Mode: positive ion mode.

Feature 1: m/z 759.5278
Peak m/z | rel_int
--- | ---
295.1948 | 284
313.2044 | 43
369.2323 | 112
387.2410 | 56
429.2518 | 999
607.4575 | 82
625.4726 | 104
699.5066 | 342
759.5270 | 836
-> Losses from the precursor: C2H4O2 to 699.5066. Formula candidates: C40H76N2O9P+, score 0.10. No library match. It comes off at 2.9 min.

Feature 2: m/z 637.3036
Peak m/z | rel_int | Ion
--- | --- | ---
337.0230 | 54 | 
393.0872 | 59 | C15H23O8P2+
469.1151 | 33 | 
525.1794 | 166 | C25H35O8P2+
581.2416 | 577 | C29H43O8P2+
637.3036 | 999 | C33H51O8P2+ (precursor)
-> Ion formula probably C33H51O8P2+. This ion alone may not settle the call. Estimated probability 0.76. It comes off at 2.6 min.

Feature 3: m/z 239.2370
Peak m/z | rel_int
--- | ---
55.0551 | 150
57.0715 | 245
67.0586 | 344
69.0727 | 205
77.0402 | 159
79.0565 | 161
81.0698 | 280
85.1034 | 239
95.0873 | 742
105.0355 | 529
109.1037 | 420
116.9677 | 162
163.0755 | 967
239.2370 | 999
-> The ion is C16H31O+. A better scan would help confirm this. Much of the strong signal is not assigned to this ion. It comes off at 2.8 min.

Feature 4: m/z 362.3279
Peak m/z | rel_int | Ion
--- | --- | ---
57.0726 | 46 | 
71.0870 | 44 | 
81.0716 | 25 | 
85.1023 | 29 | 
95.0862 | 39 | 
109.1017 | 28 | 
123.1173 | 23 | 
235.2400 | 22 | 
253.2525 | 278 | C17H33O+
271.2636 | 64 | C17H35O2+
327.2892 | 999 | C20H39O3+
345.2996 | 512 | C20H41O4+
362.3264 | 83 | C20H44NO4+ (precursor)
-> Likely the lipid MG 17:0 (C20H40O4, [M+NH4]+). Estimated probability 0.83. It comes off at 3.2 min.

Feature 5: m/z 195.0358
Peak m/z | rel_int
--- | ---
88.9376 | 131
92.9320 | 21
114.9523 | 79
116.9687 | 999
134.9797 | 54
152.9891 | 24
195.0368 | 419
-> Reads as inorganic or metal-containing ion. Estimated probability 0.80. It comes off at 2.5 min.

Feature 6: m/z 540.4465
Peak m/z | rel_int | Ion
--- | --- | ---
89.0603 | 70 | 
133.0858 | 108 | 
177.1120 | 54 | 
221.1380 | 15 | 
239.1488 | 14 | 
283.1753 | 16 | 
327.2022 | 493 | C14H31O8+
480.2007 | 11 | 
523.4187 | 102 | C28H59O8+
538.7357 | 11 | 
540.4467 | 999 | C28H62NO8+ (precursor)
-> C28H62NO8+; most likely C28H58O8 as [M+NH4]+. No structure assigned. Estimated probability 0.87. It comes off at 2.5 min.
Possible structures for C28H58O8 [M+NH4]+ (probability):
CCCCCCCCCCCCCCOCCOCCOCCOCCOCCOCCOCCO, p=0.26
CCCCCCCCCCCCC(C)OCCOCCOCCOCCOCCOCCOCCO (in silico), p=0.06
not listed, p=0.68

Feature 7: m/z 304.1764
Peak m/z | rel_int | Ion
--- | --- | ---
69.0361 | 75 | 
113.0603 | 999 | C6H9O2+
287.1466 | 125 | 
304.1798 | 130 | C14H26NO6+ (precursor)
-> [M+NH4]+ of C14H22O6; a weak lead is C=C(C)C(=O)OCCOCCOCCOC(=O)C(=C)C or something close to it. Likely class: Carboxylic acids and derivatives. Estimated probability 0.52. It comes off at 2.7 min.
Possible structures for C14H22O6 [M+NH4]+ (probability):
C=C(C)C(=O)OCCOCCOCCOC(=O)C(=C)C, p=0.47
not listed, p=0.53

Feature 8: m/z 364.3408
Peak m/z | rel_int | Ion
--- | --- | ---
89.0606 | 264 | 
133.0840 | 79 | 
151.0967 | 999 | C6H15O4+
311.2715 | 21 | 
347.3162 | 268 | C20H43O4+
364.3394 | 232 | C20H46NO4+ (precursor)
-> [M+NH4]+ of C20H42O4; a weak lead is 2-[2-(2-tetradecoxyethoxy)ethoxy]ethanol, CCCCCCCCCCCCCCOCCOCCOCCO or something close to it. Estimated probability 0.59. It comes off at 2.7 min.
Possible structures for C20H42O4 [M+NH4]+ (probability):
2-[2-(2-tetradecoxyethoxy)ethoxy]ethanol, CCCCCCCCCCCCCCOCCOCCOCCO, p=0.59
not listed, p=0.41

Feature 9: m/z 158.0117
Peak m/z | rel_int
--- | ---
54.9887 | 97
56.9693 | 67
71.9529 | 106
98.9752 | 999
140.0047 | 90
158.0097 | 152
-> Reads as inorganic or metal-containing ion. Estimated probability 0.80. It comes off at 3.1 min.

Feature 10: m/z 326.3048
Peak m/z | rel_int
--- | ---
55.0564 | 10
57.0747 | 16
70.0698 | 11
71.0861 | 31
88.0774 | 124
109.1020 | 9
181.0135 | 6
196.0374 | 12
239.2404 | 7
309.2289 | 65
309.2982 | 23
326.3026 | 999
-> Low-mass fragments fit 109.1020 C8H13+, 71.0861 C5H11+. No formula scored well. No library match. It comes off at 3.1 min.

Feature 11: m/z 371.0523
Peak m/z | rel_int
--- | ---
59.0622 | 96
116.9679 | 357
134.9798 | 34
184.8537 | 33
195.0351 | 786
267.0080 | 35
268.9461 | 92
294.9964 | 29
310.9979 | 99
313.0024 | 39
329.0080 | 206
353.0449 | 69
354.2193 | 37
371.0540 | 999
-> Reads as metal adduct ion. A better scan would help confirm this. Estimated probability 0.72. It comes off at 2.9 min.

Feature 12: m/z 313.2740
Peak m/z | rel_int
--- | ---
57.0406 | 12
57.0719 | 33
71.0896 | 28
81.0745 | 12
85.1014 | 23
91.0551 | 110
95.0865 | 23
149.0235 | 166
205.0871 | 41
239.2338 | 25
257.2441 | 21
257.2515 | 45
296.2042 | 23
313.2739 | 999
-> Low-mass fragments fit 95.0865 C7H11+, 91.0551 C7H7+, 85.1014 C6H13+. Possible markers: 91.0551 (benzyl or tropylium). No formula scored well. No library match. It comes off at 2.7 min.

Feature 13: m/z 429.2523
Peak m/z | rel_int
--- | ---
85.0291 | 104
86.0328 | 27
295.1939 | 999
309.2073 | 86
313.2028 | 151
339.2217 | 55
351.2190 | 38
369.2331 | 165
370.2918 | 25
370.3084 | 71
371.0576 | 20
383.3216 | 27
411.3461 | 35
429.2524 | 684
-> Losses from the precursor: C2H4O2 to 369.2331. Low-mass fragments fit 85.0291 C4H5O2+. No formula scored well. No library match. It comes off at 2.7 min.

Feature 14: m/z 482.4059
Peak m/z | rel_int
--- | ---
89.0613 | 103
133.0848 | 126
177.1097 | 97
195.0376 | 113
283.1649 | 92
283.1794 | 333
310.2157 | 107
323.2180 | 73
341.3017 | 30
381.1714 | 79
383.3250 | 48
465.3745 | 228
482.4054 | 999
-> The ion is C25H56NO7+. A better scan would help confirm this. It comes off at 3.2 min.

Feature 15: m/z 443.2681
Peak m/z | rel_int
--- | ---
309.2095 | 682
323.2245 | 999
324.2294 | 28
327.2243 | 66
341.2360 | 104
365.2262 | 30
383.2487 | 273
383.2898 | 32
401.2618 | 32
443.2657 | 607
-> Losses from the precursor: C2H4O2 to 383.2487. Formula candidates: C21H39N4O4S+, score 0.09. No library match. It comes off at 3.3 min.

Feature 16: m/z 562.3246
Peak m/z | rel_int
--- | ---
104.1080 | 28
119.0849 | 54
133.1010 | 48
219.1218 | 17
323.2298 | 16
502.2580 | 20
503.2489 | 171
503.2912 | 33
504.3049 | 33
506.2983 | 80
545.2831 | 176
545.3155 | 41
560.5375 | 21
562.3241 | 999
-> Low-mass fragments fit 133.1010 C10H13+, 104.1080 C5H14NO+. Possible markers: 104.1080 (choline). No formula scored well. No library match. It comes off at 2.6 min.

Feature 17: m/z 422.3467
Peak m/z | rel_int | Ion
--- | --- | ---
116.9679 | 29 | 
131.0726 | 51 | 
195.0367 | 28 | 
239.2370 | 66 | 
313.2738 | 358 | C19H37O3+
321.2105 | 999 | 
339.2174 | 101 | 
369.3029 | 25 | 
381.2314 | 98 | 
386.0728 | 29 | 
387.3120 | 869 | C22H43O5+
405.3214 | 132 | C22H45O6+
405.3536 | 29 | 
422.3416 | 165 | 
-> The ion is C22H48NO6+. Estimated probability 1.00. It comes off at 2.6 min.

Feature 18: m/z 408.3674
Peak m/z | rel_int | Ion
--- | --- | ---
89.0606 | 185 | 
133.0860 | 206 | 
151.0952 | 42 | 
177.1123 | 63 | 
195.1227 | 999 | C8H19O5+
391.3420 | 578 | C22H47O5+
408.3672 | 347 | C22H50NO5+ (precursor)
-> [M+NH4]+ of C22H46O5; a weak lead is 2-[2-[2-(2-tetradecoxyethoxy)ethoxy]ethoxy]ethanol, CCCCCCCCCCCCCCOCCOCCOCCOCCO or something close to it. Estimated probability 0.51. It comes off at 2.7 min.
Possible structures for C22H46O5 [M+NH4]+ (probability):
2-[2-[2-(2-tetradecoxyethoxy)ethoxy]ethoxy]ethanol, CCCCCCCCCCCCCCOCCOCCOCCOCCO, p=0.51
not listed, p=0.49

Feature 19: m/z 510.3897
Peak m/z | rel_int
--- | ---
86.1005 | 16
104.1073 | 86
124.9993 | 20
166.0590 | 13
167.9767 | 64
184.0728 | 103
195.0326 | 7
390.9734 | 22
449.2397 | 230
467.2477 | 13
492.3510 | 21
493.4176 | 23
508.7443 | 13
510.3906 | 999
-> The ion is C26H57NO6P+. It comes off at 3.0 min.

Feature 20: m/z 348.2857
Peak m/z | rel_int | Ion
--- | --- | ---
57.0706 | 20 | C4H9+
71.0895 | 13 | 
95.0871 | 27 | 
113.0601 | 32 | C6H9O2+
123.1186 | 17 | 
137.1328 | 12 | 
151.1493 | 11 | 
239.2390 | 109 | C16H31O+
257.2480 | 17 | C16H33O2+
276.8895 | 31 | 
313.2739 | 433 | 
331.2829 | 191 | 
348.2881 | 999 | C20H39NNaO2+ (precursor)
-> Tentatively the lipid NAE 18:1 (C20H39NO2, [M+Na]+). This ion alone may not settle the call. Estimated probability 0.54. It comes off at 2.6 min.

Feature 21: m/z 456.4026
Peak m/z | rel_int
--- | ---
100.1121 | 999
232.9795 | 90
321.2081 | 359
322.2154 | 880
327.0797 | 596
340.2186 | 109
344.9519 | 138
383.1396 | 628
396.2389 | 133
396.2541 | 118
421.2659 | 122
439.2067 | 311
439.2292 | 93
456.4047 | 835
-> Low-mass fragments fit 100.1121 C6H14N+. No formula scored well. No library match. It comes off at 3.0 min.

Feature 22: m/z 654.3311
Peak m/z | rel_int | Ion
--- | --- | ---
337.0235 | 25 | 
393.0858 | 33 | 
525.1786 | 109 | C25H35O8P2+
581.2418 | 420 | C29H43O8P2+
637.3039 | 999 | C33H51O8P2+
654.3307 | 173 | C33H54NO8P2+ (precursor)
-> Tentatively CC(C)(C)c1ccc(OP2(=O)OCC3(CO2)COP(=O)(Oc2ccc(C(C)(C)C)cc2C(C)(C)C)OC3)c(C(C)(C)C)c1 (C33H50O8P2, [M+NH4]+). Estimated probability 0.63. It comes off at 2.8 min.
Possible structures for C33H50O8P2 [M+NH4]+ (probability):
CC(C)(C)c1ccc(OP2(=O)OCC3(CO2)COP(=O)(Oc2ccc(C(C)(C)C)cc2C(C)(C)C)OC3)c(C(C)(C)C)c1, p=0.63
not listed, p=0.37

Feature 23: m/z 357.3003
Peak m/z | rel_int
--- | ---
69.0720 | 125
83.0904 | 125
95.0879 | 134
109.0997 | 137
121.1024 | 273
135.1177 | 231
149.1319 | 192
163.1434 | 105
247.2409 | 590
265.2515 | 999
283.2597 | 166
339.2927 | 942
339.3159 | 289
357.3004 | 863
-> The ion is C21H41O4+. A better scan would help confirm this. It comes off at 3.2 min.

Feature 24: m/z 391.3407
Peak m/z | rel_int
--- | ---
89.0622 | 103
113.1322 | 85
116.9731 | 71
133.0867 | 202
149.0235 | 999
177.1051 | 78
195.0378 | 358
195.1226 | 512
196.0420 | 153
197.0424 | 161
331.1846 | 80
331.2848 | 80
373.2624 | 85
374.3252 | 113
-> Ion formula probably C22H47O5+. It comes off at 2.6 min.

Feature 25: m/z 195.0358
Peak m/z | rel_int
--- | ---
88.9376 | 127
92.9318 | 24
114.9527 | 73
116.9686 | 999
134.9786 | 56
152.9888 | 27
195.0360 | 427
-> Reads as inorganic or metal-containing ion. Estimated probability 0.80. It comes off at 3.1 min.

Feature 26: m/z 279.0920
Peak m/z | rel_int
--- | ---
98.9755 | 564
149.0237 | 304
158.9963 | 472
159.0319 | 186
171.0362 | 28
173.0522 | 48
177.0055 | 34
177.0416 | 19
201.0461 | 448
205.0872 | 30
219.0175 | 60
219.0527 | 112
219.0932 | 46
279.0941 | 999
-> The ion is C18H16OP+. Much of the strong signal is not assigned to this ion. It comes off at 3.1 min.

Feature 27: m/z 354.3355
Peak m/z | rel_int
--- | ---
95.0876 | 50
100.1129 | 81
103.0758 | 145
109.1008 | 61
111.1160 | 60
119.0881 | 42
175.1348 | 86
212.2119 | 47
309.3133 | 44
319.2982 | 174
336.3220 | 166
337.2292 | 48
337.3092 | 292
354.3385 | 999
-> Ion formula probably C22H44NO2+. A better scan would help confirm this. It comes off at 2.6 min.

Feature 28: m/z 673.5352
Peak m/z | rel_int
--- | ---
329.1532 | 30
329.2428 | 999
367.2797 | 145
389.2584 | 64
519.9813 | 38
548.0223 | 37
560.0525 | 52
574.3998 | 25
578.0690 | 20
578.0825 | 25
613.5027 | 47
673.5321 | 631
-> Formula candidates: C37H73N2O8+, score 0.12. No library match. It comes off at 3.3 min.

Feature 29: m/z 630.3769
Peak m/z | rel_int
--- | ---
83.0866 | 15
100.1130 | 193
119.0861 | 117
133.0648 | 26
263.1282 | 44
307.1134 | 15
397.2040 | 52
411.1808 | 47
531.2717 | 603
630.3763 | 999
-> Low-mass fragments fit 119.0861 C9H11+, 100.1130 C6H14N+. Formula candidates: C32H57NO9P+, score 0.29. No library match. It comes off at 3.0 min.

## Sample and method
Organism or sample type: Mus musculus
Study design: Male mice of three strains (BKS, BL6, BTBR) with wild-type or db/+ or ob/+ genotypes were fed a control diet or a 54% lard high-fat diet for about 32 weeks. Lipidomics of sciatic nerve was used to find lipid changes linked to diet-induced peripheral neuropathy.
Treatment: control diet
Genotype: wild type
Material: sciatic nerve
Method: QTOF positive mode
Time: 36 weeks of age
Strain: BTBR
Data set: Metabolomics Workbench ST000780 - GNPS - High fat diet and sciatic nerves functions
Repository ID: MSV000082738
